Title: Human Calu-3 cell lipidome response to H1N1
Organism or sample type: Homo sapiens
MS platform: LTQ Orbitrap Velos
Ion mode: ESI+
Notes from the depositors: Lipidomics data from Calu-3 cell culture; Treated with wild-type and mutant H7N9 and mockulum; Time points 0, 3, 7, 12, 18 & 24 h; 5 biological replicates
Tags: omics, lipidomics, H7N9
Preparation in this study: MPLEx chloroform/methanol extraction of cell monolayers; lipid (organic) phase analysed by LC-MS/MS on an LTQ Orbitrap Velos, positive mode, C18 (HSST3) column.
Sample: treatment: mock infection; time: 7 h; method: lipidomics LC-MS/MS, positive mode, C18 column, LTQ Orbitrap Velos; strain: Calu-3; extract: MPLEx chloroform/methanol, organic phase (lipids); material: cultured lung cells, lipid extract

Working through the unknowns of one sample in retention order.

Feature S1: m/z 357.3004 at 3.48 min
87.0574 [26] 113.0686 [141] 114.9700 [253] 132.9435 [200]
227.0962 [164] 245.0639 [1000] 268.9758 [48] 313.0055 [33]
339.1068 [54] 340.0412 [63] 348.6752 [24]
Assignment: Best ion formula, uncertain: C21H41O4+. A better scan would help confirm this. Much of the strong signal is not assigned to this ion.

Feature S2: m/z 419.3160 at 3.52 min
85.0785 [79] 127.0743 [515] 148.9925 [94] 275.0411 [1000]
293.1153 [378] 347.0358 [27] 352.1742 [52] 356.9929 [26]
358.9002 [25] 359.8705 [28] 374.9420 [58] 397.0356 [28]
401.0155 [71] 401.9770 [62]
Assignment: Best ion formula, uncertain: C26H43O4+. A better scan would help confirm this. Much of the strong signal is not assigned to this ion.

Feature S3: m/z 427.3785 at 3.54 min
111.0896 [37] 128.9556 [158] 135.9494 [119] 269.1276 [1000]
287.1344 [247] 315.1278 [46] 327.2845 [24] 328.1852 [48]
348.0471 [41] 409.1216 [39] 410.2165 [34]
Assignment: Composition C26H51O4+; not identified further. A better scan would help confirm this. Much of the strong signal is not assigned to this ion.

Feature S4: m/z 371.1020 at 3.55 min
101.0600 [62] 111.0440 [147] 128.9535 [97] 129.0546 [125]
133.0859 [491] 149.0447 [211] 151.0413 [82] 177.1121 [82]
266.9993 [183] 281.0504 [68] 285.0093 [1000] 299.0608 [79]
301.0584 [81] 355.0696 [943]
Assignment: Likely siloxane background ion. A better scan would help confirm this.

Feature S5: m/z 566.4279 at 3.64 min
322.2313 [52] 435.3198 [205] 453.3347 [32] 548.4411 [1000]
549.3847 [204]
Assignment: Best ion formula, uncertain: C30H56N5O5+. A better scan would help confirm this. Much of the strong signal is not assigned to this ion.

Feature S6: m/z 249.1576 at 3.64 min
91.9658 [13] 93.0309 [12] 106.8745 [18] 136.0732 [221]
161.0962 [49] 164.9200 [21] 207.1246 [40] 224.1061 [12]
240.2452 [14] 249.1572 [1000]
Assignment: Composition C12H22N2NaO2+; not identified further. A better scan would help confirm this.
Fragment ions: 93.0309 C4H6NaO+; 136.0732 C6H11NNaO+; 161.0962 C11H13O+; 249.1572 precursor

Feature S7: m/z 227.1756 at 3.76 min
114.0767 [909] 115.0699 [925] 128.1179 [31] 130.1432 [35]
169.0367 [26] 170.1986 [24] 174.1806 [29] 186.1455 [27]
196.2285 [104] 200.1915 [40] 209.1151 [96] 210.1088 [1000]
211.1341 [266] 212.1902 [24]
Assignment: Best ion formula, uncertain: C12H23N2O2+. A better scan would help confirm this. Much of the strong signal is not assigned to this ion.

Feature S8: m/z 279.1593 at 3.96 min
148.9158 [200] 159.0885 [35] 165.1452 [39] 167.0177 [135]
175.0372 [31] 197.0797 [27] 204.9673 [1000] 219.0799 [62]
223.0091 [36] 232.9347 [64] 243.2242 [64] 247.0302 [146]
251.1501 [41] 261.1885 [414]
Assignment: Composition C16H23O4+; not identified further. A better scan would help confirm this. Much of the strong signal is not assigned to this ion.
